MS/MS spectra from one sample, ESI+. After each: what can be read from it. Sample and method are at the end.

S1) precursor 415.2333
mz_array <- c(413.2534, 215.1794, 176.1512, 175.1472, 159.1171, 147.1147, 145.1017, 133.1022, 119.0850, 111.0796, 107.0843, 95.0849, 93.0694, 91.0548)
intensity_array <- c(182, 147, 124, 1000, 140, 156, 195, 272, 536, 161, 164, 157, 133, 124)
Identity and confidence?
Best ion formula, uncertain: C21H35O8+. This scan alone may not settle the call. RT 4.0 min.

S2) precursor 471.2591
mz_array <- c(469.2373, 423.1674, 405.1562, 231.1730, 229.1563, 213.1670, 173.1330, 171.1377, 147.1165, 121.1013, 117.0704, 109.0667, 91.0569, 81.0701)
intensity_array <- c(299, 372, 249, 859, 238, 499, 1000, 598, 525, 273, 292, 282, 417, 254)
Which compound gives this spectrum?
Best ion formula, uncertain: C24H39O9+. RT 3.8 min.

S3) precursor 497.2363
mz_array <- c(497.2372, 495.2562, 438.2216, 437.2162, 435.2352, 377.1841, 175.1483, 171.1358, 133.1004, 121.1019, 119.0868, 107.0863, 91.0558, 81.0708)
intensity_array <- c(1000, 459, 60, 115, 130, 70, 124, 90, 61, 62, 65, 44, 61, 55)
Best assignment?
Best ion formula, uncertain: C23H38NaO10+. This ion alone may not settle the call. RT 3.9 min.

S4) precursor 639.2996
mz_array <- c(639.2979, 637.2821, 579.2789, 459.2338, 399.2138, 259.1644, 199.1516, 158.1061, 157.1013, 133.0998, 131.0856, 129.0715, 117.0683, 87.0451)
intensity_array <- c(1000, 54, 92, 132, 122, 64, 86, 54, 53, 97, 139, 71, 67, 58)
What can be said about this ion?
Best ion formula, uncertain: C30H48NaO13+. This scan alone may not settle the call. RT 4.0 min.

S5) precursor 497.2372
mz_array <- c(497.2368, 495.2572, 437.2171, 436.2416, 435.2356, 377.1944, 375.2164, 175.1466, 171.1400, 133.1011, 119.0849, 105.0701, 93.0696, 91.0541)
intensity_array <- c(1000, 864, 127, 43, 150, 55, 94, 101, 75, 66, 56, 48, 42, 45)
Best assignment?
Best ion formula, uncertain: C23H38NaO10+. RT 4.0 min.

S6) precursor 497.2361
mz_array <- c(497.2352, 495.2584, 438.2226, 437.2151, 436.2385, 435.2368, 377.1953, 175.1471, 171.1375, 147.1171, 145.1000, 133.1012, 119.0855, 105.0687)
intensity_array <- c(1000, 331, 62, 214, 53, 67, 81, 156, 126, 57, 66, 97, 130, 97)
assignment <- c("precursor", NA, "C21H35NaO8+•", "C21H34NaO8+ (loss of C2H4O2)", NA, "C22H36NaO7+ (loss of CH2O3)", NA, NA, "C10H19O2+", "C11H15+", NA, "C10H13+", "C9H11+", NA)
Annotation?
Best ion formula, uncertain: C23H38NaO10+. Confidence 0.68. RT 4.1 min.

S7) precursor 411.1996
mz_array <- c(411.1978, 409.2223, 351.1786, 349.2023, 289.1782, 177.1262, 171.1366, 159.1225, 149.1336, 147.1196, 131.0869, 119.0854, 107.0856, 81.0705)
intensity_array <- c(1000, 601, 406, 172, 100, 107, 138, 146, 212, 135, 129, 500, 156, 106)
assignment <- c("precursor", NA, "C17H28NaO6+ (loss of C2H4O2)", NA, "C16H26NaO3+", NA, NA, NA, "C11H17+", NA, NA, "C9H11+", "C8H11+", "C6H9+")
What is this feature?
Best ion formula, uncertain: C19H32NaO8+. Confidence 0.57. RT 3.9 min.

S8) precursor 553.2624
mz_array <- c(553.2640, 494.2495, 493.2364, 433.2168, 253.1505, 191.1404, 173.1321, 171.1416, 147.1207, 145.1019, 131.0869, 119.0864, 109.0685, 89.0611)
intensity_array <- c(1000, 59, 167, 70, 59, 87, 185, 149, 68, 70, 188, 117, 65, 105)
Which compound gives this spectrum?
Best ion formula, uncertain: C26H42NaO11+. This scan alone may not settle the call. RT 3.8 min.

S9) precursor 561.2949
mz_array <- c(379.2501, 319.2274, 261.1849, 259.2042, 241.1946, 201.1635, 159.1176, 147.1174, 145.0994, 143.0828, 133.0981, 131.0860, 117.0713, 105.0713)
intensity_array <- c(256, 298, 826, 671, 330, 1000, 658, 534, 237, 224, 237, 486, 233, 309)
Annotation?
Low-mass fragments fit 159.1176 C12H15+, 147.1174 C11H15+, 131.0860 C10H11+. RT 4.1 min.

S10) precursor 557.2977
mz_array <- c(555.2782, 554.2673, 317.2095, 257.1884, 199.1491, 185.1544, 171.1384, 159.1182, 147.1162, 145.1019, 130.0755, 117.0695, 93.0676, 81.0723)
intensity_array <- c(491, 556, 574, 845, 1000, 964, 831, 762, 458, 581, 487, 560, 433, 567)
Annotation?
Low-mass fragments fit 171.1384 C10H19O2+, 145.1019 C11H13+, 117.0695 C9H9+. RT 4.0 min.

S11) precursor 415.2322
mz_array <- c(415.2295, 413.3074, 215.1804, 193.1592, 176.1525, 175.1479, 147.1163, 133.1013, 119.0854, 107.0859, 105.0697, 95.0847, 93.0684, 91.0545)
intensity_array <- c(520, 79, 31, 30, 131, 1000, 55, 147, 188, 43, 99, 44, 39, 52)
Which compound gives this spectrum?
Candidate ion formulas, none certain: C21H35O8+ 0.65. If right, neutral C21H34O8, [M+H]+. If C21H35O8+: peaks explained: 175.1479 C13H19+, 147.1163 C11H15+, 133.1013 C10H13+, 119.0854 C9H11+, 107.0859 C8H11+, 105.0697 C8H9+, 95.0847 C7H11+, 91.0545 C7H7+. RT 4.1 min.

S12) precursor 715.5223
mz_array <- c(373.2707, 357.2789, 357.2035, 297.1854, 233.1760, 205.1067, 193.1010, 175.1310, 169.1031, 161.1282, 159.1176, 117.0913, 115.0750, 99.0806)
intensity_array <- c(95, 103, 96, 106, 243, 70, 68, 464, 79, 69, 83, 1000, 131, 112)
assignment <- c(NA, "C24H37O2+", NA, "C20H25O2+", "C12H25O4+", "C9H17O5+", "C15H13+", NA, NA, NA, "C12H15+", "C6H13O2+", "C6H11O2+", "C6H11O+")
Which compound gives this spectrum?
Tentatively PPG (12), CC(O)COC(C)COC(C)COC(C)COC(C)COC(C)COC(C)COC(C)COC(C)COC(C)COC(C)COC(C)CO (C36H74O13, [M+H]+). Confidence 0.52. RT 4.1 min.
Ranked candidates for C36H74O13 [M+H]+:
  PPG (12), CC(O)COC(C)COC(C)COC(C)COC(C)COC(C)COC(C)COC(C)COC(C)COC(C)COC(C)COC(C)CO (0.52)
  something else (0.48)

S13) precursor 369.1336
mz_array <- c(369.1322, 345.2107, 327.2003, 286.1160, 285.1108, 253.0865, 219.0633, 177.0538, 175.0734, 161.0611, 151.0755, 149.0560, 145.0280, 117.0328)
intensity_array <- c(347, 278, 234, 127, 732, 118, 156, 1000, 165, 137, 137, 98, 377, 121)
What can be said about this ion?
The ion is C21H21O6+. This scan alone may not settle the call. RT 4.1 min.

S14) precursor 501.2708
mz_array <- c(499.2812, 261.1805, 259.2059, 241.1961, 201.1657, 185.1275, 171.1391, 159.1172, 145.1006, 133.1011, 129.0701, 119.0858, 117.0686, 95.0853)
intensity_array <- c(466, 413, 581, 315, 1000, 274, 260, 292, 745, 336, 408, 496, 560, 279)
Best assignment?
Best ion formula, uncertain: C25H41O10+. This scan alone may not settle the call. RT 4.1 min.

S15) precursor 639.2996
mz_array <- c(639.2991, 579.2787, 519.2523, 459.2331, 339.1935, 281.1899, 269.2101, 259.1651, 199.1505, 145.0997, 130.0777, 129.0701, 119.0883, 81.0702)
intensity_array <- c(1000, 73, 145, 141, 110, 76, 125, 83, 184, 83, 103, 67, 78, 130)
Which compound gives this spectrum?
Best ion formula, uncertain: C30H48NaO13+. This scan alone may not settle the call. RT 4.0 min.

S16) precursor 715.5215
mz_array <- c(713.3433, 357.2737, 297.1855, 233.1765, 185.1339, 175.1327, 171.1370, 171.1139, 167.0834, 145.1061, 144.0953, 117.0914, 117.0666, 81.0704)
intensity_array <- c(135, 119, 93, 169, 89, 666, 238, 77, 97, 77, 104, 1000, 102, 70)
assignment <- c(NA, NA, "C20H25O2+", NA, NA, "C9H19O3+", NA, NA, NA, NA, NA, "C6H13O2+", NA, "C6H9+")
What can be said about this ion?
Tentatively PPG (12), CC(O)COC(C)COC(C)COC(C)COC(C)COC(C)COC(C)COC(C)COC(C)COC(C)COC(C)COC(C)CO (C36H74O13, [M+H]+). This scan alone may not settle the call. Confidence 0.57. RT 4.1 min.
Ranked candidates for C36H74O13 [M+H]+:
  PPG (12), CC(O)COC(C)COC(C)COC(C)COC(C)COC(C)COC(C)COC(C)COC(C)COC(C)COC(C)COC(C)CO (0.57)
  something else (0.43)

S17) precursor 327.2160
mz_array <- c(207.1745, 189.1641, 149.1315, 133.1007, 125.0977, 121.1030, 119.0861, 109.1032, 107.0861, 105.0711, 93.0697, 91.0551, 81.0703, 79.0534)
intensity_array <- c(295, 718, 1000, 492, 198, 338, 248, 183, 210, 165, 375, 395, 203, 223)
assignment <- c("C14H23O+", "C14H21+", NA, "C10H13+", NA, NA, "C9H11+", NA, "C8H11+", NA, "C7H9+", "C7H7+", "C6H9+", "C6H7+")
Identity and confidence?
C18H31O5+; most likely C18H30O5 as [M+H]+. No structure assigned. This scan alone may not settle the call. Confidence 0.81. RT 4.0 min.

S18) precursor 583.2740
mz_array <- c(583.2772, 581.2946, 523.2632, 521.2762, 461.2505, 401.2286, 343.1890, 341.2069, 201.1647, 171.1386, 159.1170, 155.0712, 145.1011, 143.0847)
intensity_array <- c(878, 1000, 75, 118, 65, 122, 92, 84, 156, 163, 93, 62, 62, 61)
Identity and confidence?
Low-mass fragments fit 171.1386 C10H19O2+, 159.1170 C12H15+, 155.0712 C8H11O3+, 145.1011 C11H13+. RT 4.1 min.

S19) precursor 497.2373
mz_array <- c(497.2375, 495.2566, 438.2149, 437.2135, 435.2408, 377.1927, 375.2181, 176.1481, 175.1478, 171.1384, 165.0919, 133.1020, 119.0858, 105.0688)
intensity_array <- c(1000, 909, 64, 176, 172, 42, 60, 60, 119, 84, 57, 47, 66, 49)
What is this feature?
Best ion formula, uncertain: C23H38NaO10+. RT 4.0 min.

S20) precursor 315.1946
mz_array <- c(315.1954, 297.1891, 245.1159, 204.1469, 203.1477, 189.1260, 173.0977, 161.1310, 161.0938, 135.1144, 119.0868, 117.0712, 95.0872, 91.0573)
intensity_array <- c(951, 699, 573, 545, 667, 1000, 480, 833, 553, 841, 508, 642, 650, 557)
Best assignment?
Best ion formula, uncertain: C20H27O3+. This scan alone may not settle the call. RT 3.9 min.

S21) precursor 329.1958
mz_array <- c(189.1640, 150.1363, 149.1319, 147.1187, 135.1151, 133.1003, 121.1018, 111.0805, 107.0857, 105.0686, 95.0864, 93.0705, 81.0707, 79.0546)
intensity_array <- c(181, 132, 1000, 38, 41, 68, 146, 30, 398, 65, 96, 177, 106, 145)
assignment <- c("C14H21+", NA, "C11H17+", NA, NA, NA, "C9H13+", NA, "C8H11+", NA, "C7H11+", "C7H9+", "C6H9+", "C6H7+")
What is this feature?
C17H29O6+; most likely C17H28O6 as [M+H]+. No structure assigned. Confidence 0.87. RT 3.8 min.

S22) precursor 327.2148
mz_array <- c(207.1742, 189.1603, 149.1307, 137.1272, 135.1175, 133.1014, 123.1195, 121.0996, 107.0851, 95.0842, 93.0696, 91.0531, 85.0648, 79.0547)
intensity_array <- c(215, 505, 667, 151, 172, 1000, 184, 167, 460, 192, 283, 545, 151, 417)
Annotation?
The ion is C18H31O5+. This scan alone may not settle the call. RT 4.0 min.

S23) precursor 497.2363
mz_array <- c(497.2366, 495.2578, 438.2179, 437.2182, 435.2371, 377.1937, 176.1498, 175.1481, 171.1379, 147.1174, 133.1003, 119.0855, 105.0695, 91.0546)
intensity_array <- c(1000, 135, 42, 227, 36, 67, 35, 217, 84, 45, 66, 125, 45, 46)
assignment <- c("precursor", NA, NA, "C23H33O8+ (loss of H5NaO2)", "C22H36NaO7+ (loss of CH2O3)", "C19H30NaO6+", NA, "C13H19+", "C10H19O2+", "C11H15+", NA, "C9H11+", "C8H9+", "C7H7+")
Best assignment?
Best ion formula, uncertain: C23H38NaO10+. Confidence 0.68. RT 4.0 min.

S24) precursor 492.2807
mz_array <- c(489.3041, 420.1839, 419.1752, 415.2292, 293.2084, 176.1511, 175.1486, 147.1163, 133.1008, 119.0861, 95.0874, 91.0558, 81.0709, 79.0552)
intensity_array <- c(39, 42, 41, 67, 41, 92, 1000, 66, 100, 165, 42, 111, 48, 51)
assignment <- c(NA, NA, NA, NA, NA, NA, "C13H19+", "C11H15+", "C10H13+", "C9H11+", NA, NA, "C6H9+", "C6H7+")
Best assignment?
Best ion formula, uncertain: C23H42NO10+. This scan alone may not settle the call. Confidence 0.79. RT 4.0 min.

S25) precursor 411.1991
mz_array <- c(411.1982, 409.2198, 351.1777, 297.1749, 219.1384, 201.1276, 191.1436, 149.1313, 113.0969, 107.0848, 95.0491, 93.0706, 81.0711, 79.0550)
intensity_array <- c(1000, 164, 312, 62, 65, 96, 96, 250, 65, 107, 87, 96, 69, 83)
assignment <- c("precursor", NA, "C17H28NaO6+ (loss of C2H4O2)", NA, "C14H19O2+", "C14H17O+", "C13H19O+", NA, "C7H13O+", "C8H11+", "C6H7O+", "C7H9+", NA, "C6H7+")
Best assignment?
Best ion formula, uncertain: C19H32NaO8+. Confidence 0.84. RT 3.9 min.

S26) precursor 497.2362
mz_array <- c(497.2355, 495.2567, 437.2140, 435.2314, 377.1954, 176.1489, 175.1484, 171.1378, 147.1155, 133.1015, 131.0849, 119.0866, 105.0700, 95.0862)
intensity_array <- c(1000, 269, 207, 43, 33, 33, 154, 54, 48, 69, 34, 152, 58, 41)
assignment <- c("precursor", NA, "C21H34NaO8+ (loss of C2H4O2)", NA, NA, NA, "C13H19+", "C10H19O2+", NA, "C10H13+", "C10H11+", "C9H11+", "C8H9+", "C7H11+")
Best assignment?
Best ion formula, uncertain: C23H38NaO10+. Confidence 0.68. RT 4.0 min.

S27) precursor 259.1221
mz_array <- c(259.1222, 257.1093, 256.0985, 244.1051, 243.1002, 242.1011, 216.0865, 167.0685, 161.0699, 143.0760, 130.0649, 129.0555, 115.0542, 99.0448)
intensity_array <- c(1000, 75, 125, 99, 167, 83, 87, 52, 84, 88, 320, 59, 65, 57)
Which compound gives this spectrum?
Best ion formula, uncertain: C18H15N2+. This scan alone may not settle the call. RT 3.8 min.

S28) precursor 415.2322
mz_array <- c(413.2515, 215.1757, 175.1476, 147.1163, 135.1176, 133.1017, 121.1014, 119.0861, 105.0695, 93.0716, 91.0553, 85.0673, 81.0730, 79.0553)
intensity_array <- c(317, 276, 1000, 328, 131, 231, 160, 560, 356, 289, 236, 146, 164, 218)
assignment <- c(NA, NA, "C13H19+", "C11H15+", "C10H15+", "C10H13+", "C9H13+", "C9H11+", "C8H9+", NA, "C7H7+", NA, NA, "C6H7+")
Which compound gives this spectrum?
C21H35O8+; most likely C21H34O8 as [M+H]+. No structure assigned. Confidence 0.85. RT 4.0 min.
Ranked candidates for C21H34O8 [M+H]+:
  CC(=O)OC(C)C=CC1=C(C)CC(OC2OC(CO)C(O)C(O)C2O)CC1(C)C (in silico) (0.11)
  something else (0.89)

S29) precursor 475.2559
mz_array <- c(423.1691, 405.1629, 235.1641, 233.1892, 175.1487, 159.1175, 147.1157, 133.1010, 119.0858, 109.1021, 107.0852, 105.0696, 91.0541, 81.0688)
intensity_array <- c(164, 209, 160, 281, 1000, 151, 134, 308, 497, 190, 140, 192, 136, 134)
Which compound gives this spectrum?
Low-mass fragments fit 159.1175 C12H15+, 133.1010 C10H13+, 119.0858 C9H11+, 107.0852 C8H11+, 105.0696 C8H9+, 91.0541 C7H7+. RT 4.0 min.

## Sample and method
Organism: Homo sapiens
Instrument: maXis
Study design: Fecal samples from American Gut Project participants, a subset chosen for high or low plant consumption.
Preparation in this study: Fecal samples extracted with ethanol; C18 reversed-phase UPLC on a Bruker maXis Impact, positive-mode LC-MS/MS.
Run details: material: feces; method: C18 RP-UPLC, Bruker maXis Impact, positive mode; extract: ethanol
Project: AGP high/low plant consumption subset
